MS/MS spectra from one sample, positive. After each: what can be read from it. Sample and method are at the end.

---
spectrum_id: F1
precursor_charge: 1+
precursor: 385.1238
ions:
  385.123: 1000  # C12H27NaO10P+ precursor
  368.099: 107
  367.112: 309
  350.088: 98
  349.099: 103
  323.088: 126  # C10H21NaO8P+
  305.157: 261  # C12H26NaO7+
  279.061: 199  # C8H17NaO7P+
  261.132: 365  # C10H22NaO6+
  217.105: 356  # C8H18NaO5+
Likely formula C12H27O10P ([M+Na]+, ion C12H27NaO10P+). A better scan would help confirm this. Observed at 1.4 min.
Structure candidates for C12H27O10P [M+Na]+, most likely first: hexaethylene glycol monophosphate, O=P(O)(O)OCCOCCOCCOCCOCCOCCO, p=24% | bis[2-[2-(2-hydroxyethoxy)ethoxy]ethyl] hydrogen phosphate, O=P(O)(OCCOCCOCCO)OCCOCCOCCO, p=13% | tris[2-(2-hydroxyethoxy)ethyl] phosphate, O=P(OCCOCCO)(OCCOCCO)OCCOCCO, p=5% | none of these, p=58%

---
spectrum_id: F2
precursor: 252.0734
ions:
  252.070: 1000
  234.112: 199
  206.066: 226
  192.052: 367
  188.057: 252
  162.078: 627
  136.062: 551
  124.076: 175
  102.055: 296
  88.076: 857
The ion is C9H10N5O4+. Observed at 1.0 min.

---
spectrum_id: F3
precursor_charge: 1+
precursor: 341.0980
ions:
  341.098: 762  # C10H23NaO9P+ precursor
  324.110: 40
  323.125: 150
  323.088: 274  # C10H21NaO8P+
  305.113: 75
  295.092: 49  # C9H21NaO7P+
  277.118: 45
  261.132: 1000  # C10H22NaO6+
  243.121: 87  # C10H20NaO5+
  111.044: 194  # C6H7O2+
Ion formula probably C10H23NaO9P+. Observed at 1.3 min.
Structure candidates for C10H23O9P [M+Na]+, most likely first: O=P(O)(O)OCCOCCOCCOCCOCCO (in silico), p=10% | none of these, p=90%

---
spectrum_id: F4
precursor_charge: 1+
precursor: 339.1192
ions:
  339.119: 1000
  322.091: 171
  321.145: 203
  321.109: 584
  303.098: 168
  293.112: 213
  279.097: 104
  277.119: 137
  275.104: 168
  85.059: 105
Likely formula C15H18N2O7 ([M+H]+, ion C15H19N2O7+). Observed at 1.4 min.

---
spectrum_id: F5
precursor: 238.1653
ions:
  238.164: 1000  # C10H24NO5+ precursor
  220.131: 14
  220.097: 37
  220.062: 13
  195.123: 64  # C8H19O5+
  192.101: 12
  178.086: 21
  133.086: 31
  89.060: 68  # C4H9O2+
  88.076: 105  # C4H10NO+
Tentatively 2-[2-[2-[2-(2-aminoethoxy)ethoxy]ethoxy]ethoxy]ethanol, NCCOCCOCCOCCOCCO (C10H23NO5, [M+H]+). Likely class: Organooxygen compounds. Observed at 1.3 min.
Structure candidates for C10H23NO5 [M+H]+, most likely first: 2-[2-[2-[2-(2-aminoethoxy)ethoxy]ethoxy]ethoxy]ethanol, NCCOCCOCCOCCOCCO, p=63% | none of these, p=37%

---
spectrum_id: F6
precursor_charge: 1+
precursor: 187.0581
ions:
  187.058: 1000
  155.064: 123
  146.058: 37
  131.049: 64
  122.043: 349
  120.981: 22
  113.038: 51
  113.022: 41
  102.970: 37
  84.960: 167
The ion is C6H12NaO5+. A better scan would help confirm this. Observed at 1.0 min.

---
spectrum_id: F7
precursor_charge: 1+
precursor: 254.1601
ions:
  236.091: 70
  209.102: 1000  # C8H17O6+
  191.092: 331  # C8H15O5+
  163.097: 848  # C7H15O4+
  107.070: 57  # C4H11O3+
  103.074: 87
  103.038: 328
  89.059: 109
  87.043: 319
  77.059: 40
Likely formula C10H20O6 ([M+NH4]+, ion C10H24NO6+). Observed at 1.6 min.

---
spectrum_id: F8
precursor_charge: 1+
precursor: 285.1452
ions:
  285.145: 1000  # C13H21N2O5+ precursor
  270.122: 152  # C12H18N2O5+•
  267.097: 18
  252.111: 91  # C12H16N2O4+•
  239.140: 63  # C12H19N2O3+
  239.103: 94  # C11H15N2O4+
  226.131: 38  # C11H18N2O3+•
  225.124: 60  # C11H17N2O3+
  224.116: 57  # C11H16N2O3+•
  197.092: 119  # C9H13N2O3+
Likely Palythene, CC=CNC1=C(OC)C(=NCC(=O)O)CC(O)(CO)C1 (C13H20N2O5, [M+H]+). Likely class: Carboxylic acids and derivatives. Observed at 1.0 min.
Structure candidates for C13H20N2O5 [M+H]+, most likely first: Palythene, CC=CNC1=C(OC)C(=NCC(=O)O)CC(O)(CO)C1, p=76% | none of these, p=24%

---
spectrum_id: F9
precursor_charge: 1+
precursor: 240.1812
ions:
  195.123: 1000  # C8H19O5+
  177.113: 68
  151.097: 51  # C6H15O4+
  133.086: 312
  107.070: 57  # C4H11O3+
  103.039: 56  # C4H7O3+
  89.060: 475  # C4H9O2+
Likely 3,6,9,12-Tetraoxatetradecan-1-ol, CCOCCOCCOCCOCCO (C10H22O5, [M+NH4]+). Likely class: Organooxygen compounds. Observed at 1.2 min.
Structure candidates for C10H22O5 [M+NH4]+, most likely first: 3,6,9,12-Tetraoxatetradecan-1-ol, CCOCCOCCOCCOCCO, p=73% | none of these, p=27%

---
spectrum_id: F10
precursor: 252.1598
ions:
  252.160: 1000  # C14H22NO3+ precursor
  234.151: 24
  234.113: 145
  234.077: 36
  192.139: 33  # C12H18NO+
  146.081: 31  # C6H12NO3+
  136.062: 53
  124.076: 165  # C7H10NO+
  111.044: 92  # C6H7O2+
  102.055: 35  # C4H8NO2+
Ion formula probably C14H22NO3+. Observed at 1.4 min.

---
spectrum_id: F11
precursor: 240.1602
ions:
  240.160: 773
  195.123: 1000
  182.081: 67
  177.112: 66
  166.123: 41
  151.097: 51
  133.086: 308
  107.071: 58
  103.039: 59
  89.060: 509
Ion formula probably C13H22NO3+. A better scan would help confirm this. Observed at 1.1 min.

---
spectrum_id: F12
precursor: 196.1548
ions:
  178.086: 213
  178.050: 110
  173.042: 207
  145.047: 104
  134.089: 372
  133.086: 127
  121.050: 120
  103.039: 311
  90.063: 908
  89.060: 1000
Ion formula probably C8H22NO4+. Observed at 1.0 min.

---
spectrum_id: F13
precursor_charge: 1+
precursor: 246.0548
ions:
  246.055: 1000  # C8H12N3O4S+ precursor
  218.060: 30  # C7H12N3O3S+
  200.049: 550  # C7H10N3O2S+
  152.082: 42  # C7H10N3O+
  138.103: 284  # C7H12N3+
  135.079: 32
  111.055: 119  # C5H7N2O+
  109.076: 38  # C6H9N2+
  97.076: 51  # C5H9N2+
  95.061: 196  # C5H7N2+
Ion formula probably C8H12N3O4S+. A better scan would help confirm this. Observed at 1.4 min.

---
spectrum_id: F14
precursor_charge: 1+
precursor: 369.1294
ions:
  369.129: 978  # C16H21N2O8+ precursor
  352.105: 288
  351.119: 1000  # C16H19N2O7+
  351.081: 148
  334.095: 157
  333.108: 442  # C16H17N2O6+
  323.124: 299  # C15H19N2O6+
  306.098: 170  # C15H16NO6+
  305.111: 232  # C12H19NO8+•
  287.098: 168
The ion is C16H21N2O8+. A better scan would help confirm this. Observed at 1.4 min.

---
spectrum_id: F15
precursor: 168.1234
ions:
  151.097: 485  # C6H15O4+
  133.086: 109
  107.071: 62  # C4H11O3+
  89.060: 1000  # C4H9O2+
  85.059: 217
  84.053: 217
Likely Triethylene glycol, OCCOCCOCCO (C6H14O4, [M+NH4]+). Likely class: Organooxygen compounds. Observed at 1.0 min.
Structure candidates for C6H14O4 [M+NH4]+, most likely first: Triethylene glycol, OCCOCCOCCO, p=80% | none of these, p=20%

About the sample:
Source given for the study: environmental samples
Instrument: Q Exactive
Preparation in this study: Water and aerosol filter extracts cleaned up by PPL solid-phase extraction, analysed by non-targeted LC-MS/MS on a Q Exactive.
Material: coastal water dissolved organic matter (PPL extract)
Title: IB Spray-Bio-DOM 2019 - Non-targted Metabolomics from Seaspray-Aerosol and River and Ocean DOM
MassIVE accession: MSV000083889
